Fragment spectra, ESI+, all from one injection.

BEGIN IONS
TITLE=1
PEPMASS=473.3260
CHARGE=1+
57.0705 11 C4H9+
74.0970 100
81.0703 16 C6H9+
93.0703 6 C7H9+
95.0859 10 C7H11+
99.0807 46 C6H11O+
107.0858 7 C8H11+
109.0650 4 C7H9O+
109.1014 9 C8H13+
119.0855 5 C9H11+
121.1014 9
127.0754 66 C7H11O2+
128.0786 6
133.1012 5
135.1170 4 C10H15+
137.0961 5 C9H13O+
145.1009 5
147.1166 8
155.1066 11 C9H15O2+
159.1170 6
161.1328 6 C12H17+
171.1164 4 C13H15+
173.1324 5 C13H17+
213.1632 4 C16H21+
383.2575 6 C25H35O3+ (loss of C4H10O2)
391.2990 5 C28H39O+ (loss of CH6O4)
409.3089 5
455.3161 5 C29H43O4+ (loss of H2O)
END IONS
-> Tentative composition C29H45O5+. (p = 0.63). Eluted at 590 s.

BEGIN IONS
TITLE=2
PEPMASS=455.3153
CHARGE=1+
57.0705 13 C4H9+
69.0705 10 C5H9+
74.0970 80
81.0704 25 C6H9+
83.0862 8 C6H11+
85.0653 8 C5H9O+
93.0703 13 C7H9+
95.0859 18 C7H11+
99.0808 73 C6H11O+
105.0702 8 C8H9+
107.0858 12 C8H11+
109.1015 17 C8H13+
119.0858 10 C9H11+
121.1013 16
127.0755 100 C7H11O2+
128.0788 8
129.0913 7 C7H13O2+
133.1013 11
135.1169 7 C10H15+
137.0963 12 C9H13O+
145.1012 10
147.1168 11
155.1066 22 C9H15O2+
159.1170 11
161.1328 8 C12H17+
173.1324 9 C13H17+
216.9725 7
409.3077 8
END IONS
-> Ion C29H43O4+, likely [M+H]+ of C29H42O4; structure open. (p = 0.72). Eluted at 590 s.

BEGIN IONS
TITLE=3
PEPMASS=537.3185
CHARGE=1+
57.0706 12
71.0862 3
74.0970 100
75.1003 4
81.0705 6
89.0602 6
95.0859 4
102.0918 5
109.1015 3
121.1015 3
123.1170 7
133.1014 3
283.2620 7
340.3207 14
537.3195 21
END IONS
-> Ion formula C31H46NaO6+; adduct and structure open. This ion alone may not settle the call. Much of the strong signal is not assigned to this ion. Eluted at 595 s.

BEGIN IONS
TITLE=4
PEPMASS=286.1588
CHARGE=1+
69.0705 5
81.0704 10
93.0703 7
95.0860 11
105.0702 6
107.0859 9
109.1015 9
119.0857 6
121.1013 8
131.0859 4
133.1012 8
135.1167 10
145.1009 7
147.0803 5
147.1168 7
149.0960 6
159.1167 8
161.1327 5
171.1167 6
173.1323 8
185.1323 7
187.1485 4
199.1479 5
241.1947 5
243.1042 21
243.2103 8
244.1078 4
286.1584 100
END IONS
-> Tentative formulas, best first: C21H20N+ (87% of fragment height). Assuming C21H20N+: peaks explained: 171.1167 C13H15+, 119.0857 C9H11+, 109.1015 C8H13+, 107.0859 C8H11+, 105.0702 C8H9+, 95.0860 C7H11+, 93.0703 C7H9+, 81.0704 C6H9+, 69.0705 C5H9+. Eluted at 596 s.

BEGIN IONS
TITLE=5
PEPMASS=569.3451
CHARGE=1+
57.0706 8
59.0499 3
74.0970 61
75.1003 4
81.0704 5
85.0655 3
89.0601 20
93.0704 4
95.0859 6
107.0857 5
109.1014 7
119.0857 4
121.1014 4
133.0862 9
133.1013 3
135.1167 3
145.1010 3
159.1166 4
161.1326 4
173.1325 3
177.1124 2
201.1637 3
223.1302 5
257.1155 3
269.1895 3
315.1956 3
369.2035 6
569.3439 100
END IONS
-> Tentative composition C32H50NaO7+. This ion alone may not settle the call. Eluted at 597 s.

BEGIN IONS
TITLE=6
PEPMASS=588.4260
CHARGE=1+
57.0706 4 C4H9+
74.0970 38 C4H12N+
95.0860 4
133.1012 5
155.0855 12 C12H11+
159.1168 14
173.1324 6 C13H17+
191.0339 4 C10H7O4+
197.1325 9 C15H17+
211.1481 32 C16H19+
212.1514 3
239.1431 4
253.1948 100 C19H25+
254.1983 12
263.0703 6 C17H11O3+
281.1899 6 C20H25O+
291.0651 5
299.2003 55 C20H27O2+
300.2039 7
END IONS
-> Tentative composition C35H58NO6+. (p = 0.54). Eluted at 598 s.

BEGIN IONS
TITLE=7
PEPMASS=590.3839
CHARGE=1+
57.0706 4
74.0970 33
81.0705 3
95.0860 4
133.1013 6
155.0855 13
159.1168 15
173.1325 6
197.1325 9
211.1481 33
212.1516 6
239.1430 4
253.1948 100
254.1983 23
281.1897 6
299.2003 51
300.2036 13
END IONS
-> By mass alone: 173.1325 C13H17+, 155.0855 C12H11+, 74.0970 C4H12N+. Eluted at 598 s.

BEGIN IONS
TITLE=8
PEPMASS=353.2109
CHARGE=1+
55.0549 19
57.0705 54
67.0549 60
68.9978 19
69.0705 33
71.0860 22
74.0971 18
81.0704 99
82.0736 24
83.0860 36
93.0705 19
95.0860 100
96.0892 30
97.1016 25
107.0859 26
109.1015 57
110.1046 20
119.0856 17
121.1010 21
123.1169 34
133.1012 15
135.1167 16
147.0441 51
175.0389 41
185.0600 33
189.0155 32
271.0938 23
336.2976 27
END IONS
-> By mass alone: 135.1167 C10H15+, 123.1169 C9H15+, 119.0856 C9H11+, 109.1015 C8H13+, 107.0859 C8H11+, 97.1016 C7H13+, 95.0860 C7H11+, 93.0705 C7H9+, 83.0860 C6H11+, 81.0704 C6H9+, 71.0860 C5H11+. Eluted at 599 s.

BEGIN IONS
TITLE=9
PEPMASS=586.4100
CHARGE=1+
57.0705 12 C4H9+
74.0970 99
81.0704 7 C6H9+
93.0703 5 C7H9+
95.0859 11 C7H11+
107.0857 6 C8H11+
133.1013 10
155.0854 24 C12H11+
159.1168 19
169.1013 5 C13H13+
171.1167 6 C13H15+
173.1323 9 C13H17+
183.1163 5 C14H15+
191.0337 38 C10H7O4+
197.1323 15 C15H17+
209.1321 5 C16H17+
211.1479 42 C16H19+
212.1515 7
235.0750 7 C16H11O2+
239.1429 5 C17H19O+
251.1787 7
253.1947 100 C19H25+
254.1981 18
263.0701 50 C17H11O3+
281.1890 5
291.0648 43
299.2002 18 C20H27O2+
401.2116 5
END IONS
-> Tentative composition C35H56NO6+. (p = 0.62). Eluted at 599 s.

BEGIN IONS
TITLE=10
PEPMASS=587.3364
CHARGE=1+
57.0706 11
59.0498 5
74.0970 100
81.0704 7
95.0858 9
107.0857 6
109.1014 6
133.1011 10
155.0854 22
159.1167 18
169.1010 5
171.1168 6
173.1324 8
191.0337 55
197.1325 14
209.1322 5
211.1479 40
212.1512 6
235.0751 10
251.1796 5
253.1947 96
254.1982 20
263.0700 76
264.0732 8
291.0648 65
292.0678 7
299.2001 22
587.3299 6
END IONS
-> By mass alone: 173.1324 C13H17+, 171.1168 C13H15+, 169.1010 C13H13+, 155.0854 C12H11+, 109.1014 C8H13+, 107.0857 C8H11+, 95.0858 C7H11+, 81.0704 C6H9+, 74.0970 C4H12N+. Eluted at 599 s.

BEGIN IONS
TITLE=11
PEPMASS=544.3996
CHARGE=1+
57.0706 12 C4H9+
74.0970 100 C4H12N+
75.1002 3
81.0705 4
93.0703 3
95.0858 4
101.0601 3
107.0857 4
109.1015 4
119.0857 3
121.1013 4
END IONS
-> Tentative composition C33H54NO5+. (p = 0.80). Eluted at 603 s.

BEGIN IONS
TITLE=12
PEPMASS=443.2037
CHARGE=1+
74.0970 11
95.0859 3
107.0858 3
119.0856 3
147.0804 4
185.1321 3
187.1114 4
199.1118 3
213.1276 5 C15H17O+
227.1424 3
227.1789 7 C17H23+
241.1947 12 C18H25+
269.1897 29 C19H25O+ (loss of C4H7NaO6)
270.1933 7
297.1845 100 C20H25O2+ (loss of C3H7NaO5)
298.1879 24
299.1913 3
329.2102 5 C19H30NaO3+ (loss of C4H2O4)
373.2767 4
END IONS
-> Tentative composition C23H32NaO7+. (p = 0.51). Eluted at 605 s.

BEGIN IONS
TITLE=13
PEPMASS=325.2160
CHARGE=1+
55.0550 11 C4H7+
57.0706 32 C4H9+
68.9977 17 C3HO2+
69.0705 22 C5H9+
71.0861 15 C5H11+
74.0969 7
81.0704 19 C6H9+
83.0861 23 C6H11+
85.1018 7 C6H13+
93.0703 11 C7H9+
95.0859 14 C7H11+
97.1015 9 C7H13+
105.0339 19 C7H5O+
107.0858 19 C8H11+
109.1015 28 C8H13+
121.1013 11
123.1168 12 C9H15+
133.1012 21
147.0440 100 C9H7O2+ (loss of C13H22)
148.0476 10
151.1116 19 C10H15O+ (loss of C12H14O)
159.0804 11 C11H11O+ (loss of C11H18O)
163.1481 8 C12H19+ (loss of C10H10O2)
177.1638 19 C13H21+ (loss of C9H8O2)
186.2216 62
187.1476 9 C14H19+ (loss of C8H10O2)
187.2247 9
325.2160 20 C22H29O2+ precursor
END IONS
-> Tentative composition C22H29O2+. (p = 0.84). Eluted at 608 s.

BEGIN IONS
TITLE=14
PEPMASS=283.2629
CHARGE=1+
55.0549 50 C4H7+
57.0705 90 C4H9+
67.0548 34 C5H7+
69.0705 100 C5H9+
71.0861 60 C5H11+
81.0704 82 C6H9+
83.0860 85 C6H11+
85.0653 41 C5H9O+ (loss of C13H26O)
85.1017 33 C6H13+ (loss of C12H22O2)
93.0703 43 C7H9+ (loss of C11H26O2)
95.0859 78 C7H11+ (loss of C11H24O2)
97.0652 28 C6H9O+ (loss of C12H26O)
97.1016 51 C7H13+ (loss of C11H22O2)
107.0858 53 C8H11+ (loss of C10H24O2)
109.1015 51 C8H13+ (loss of C10H22O2)
121.1013 48
123.1169 53 C9H15+ (loss of C9H20O2)
131.0856 32
135.1169 42 C10H15+ (loss of C8H20O2)
145.1010 28
147.0803 53
149.1322 28 C11H17+ (loss of C7H18O2)
155.0855 28
159.1167 25
171.1171 24
183.1166 28
197.1324 44
225.1637 28
END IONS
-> Ion C18H35O2+, likely [M+H]+ of C18H34O2; structure open. (p = 0.84). Eluted at 608 s.

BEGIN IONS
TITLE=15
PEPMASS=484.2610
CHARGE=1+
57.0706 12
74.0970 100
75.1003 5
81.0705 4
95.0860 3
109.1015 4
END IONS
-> By mass alone: 74.0970 C4H12N+. Tentative formulas, best first: C28H39NO4P+ (72% of fragment height). Eluted at 608 s.

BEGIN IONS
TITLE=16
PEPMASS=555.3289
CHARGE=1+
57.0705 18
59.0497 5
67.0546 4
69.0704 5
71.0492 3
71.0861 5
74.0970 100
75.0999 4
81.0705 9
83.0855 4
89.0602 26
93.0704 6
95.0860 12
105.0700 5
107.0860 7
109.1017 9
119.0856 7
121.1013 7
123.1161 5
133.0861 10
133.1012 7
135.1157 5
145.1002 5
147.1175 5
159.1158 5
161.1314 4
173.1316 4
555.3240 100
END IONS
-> By mass alone: 119.0856 C9H11+, 109.1017 C8H13+, 107.0860 C8H11+, 95.0860 C7H11+, 93.0704 C7H9+, 89.0602 C4H9O2+, 81.0705 C6H9+, 74.0970 C4H12N+, 69.0704 C5H9+, 59.0497 C3H7O+. Possible markers: 89.0602 (polyethylene glycol unit). Eluted at 611 s.

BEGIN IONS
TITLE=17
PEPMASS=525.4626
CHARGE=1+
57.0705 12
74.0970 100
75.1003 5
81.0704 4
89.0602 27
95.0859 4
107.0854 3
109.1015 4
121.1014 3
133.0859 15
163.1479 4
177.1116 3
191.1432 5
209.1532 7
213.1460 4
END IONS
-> By mass alone: 89.0602 C4H9O2+, 74.0970 C4H12N+. Possible markers: 89.0602 (polyethylene glycol unit). Eluted at 615 s.

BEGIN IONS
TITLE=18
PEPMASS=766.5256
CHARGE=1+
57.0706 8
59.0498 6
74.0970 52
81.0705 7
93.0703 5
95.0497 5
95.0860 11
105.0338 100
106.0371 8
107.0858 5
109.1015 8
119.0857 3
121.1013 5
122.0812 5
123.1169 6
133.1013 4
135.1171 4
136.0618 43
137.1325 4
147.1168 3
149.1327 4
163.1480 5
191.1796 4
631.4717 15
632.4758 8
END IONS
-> By mass alone: 136.0618 C5H6N5+, 123.1169 C9H15+, 109.1015 C8H13+, 95.0860 C7H11+. Possible markers: 136.0618 (protonated adenine). Eluted at 616 s.

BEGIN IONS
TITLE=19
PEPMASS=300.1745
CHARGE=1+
69.0705 1 C5H9+
75.0411 1
81.0705 2 C6H9+
93.0703 1 C7H9+
95.0860 2 C7H11+
105.0702 1 C8H9+ (loss of C14H13N)
107.0858 1 C8H11+ (loss of C14H11N)
109.1014 4 C8H13+ (loss of C14H9N)
119.0855 1 C9H11+ (loss of C13H11N)
121.1014 1
123.1170 3 C9H15+ (loss of C13H7N)
131.0856 2
133.1012 4
143.0856 1 C11H11+ (loss of C11H11N)
145.1013 2
146.1045 1
147.0803 1
147.1169 2
159.1167 1
173.1326 2 C13H17+ (loss of C9H5N)
185.1327 1 C14H17+ (loss of C8H5N)
199.1482 1
230.0965 2 C17H12N+ (loss of C5H10)
243.1041 20 C18H13N+•
244.1083 5
254.1980 2
255.2099 1
300.1742 100 C22H22N+ precursor
END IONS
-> Tentative composition C22H22N+. (p = 0.63). Eluted at 617 s.

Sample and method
Source given for the study: environmental samples
Mass spectrometer: Q Exactive HF
Preparation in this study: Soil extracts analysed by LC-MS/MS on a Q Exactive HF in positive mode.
Method: positive mode LC-MS/MS, Q Exactive HF
Setting: forest
Material: forest soil
Dataset: Tuebingen Forest Soil Meta-Metabolome
Keywords: Soil, Meta-Metabolome
